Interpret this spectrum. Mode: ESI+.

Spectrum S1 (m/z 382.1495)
69.034: 10 [C4H5O+]
80.948: 10
86.060: 6 [C4H8NO+]
126.092: 59 [C7H12NO+]
138.091: 66 [C8H12NO+]
154.086: 100 [C8H12NO2+]
181.013: 10 [C8H5O5+]
191.034: 12 [C10H7O4+ (C8H17NO4 lost)]
223.060: 45 [C11H11O5+ (C7H13NO3 lost)]
237.076: 55 [C12H13O5+ (C6H11NO3 lost)]
237.099: 6
238.080: 12
264.905: 7
304.079: 8
305.085: 7
332.112: 9 [C17H18NO6+ (CH6O2 lost)]
336.109: 30 [C16H18NO7+ (C2H6O lost)]
350.125: 13 [C17H20NO7+ (CH4O lost)]
365.132: 8
What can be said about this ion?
Likely formula C18H23NO8 ([M+H]+, ion C18H24NO8+). Confidence 0.82. RT = 144 s

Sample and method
Source: Homo sapiens
Acquired on: Q Exactive
Extract: ethanol-water (9:1)
Method: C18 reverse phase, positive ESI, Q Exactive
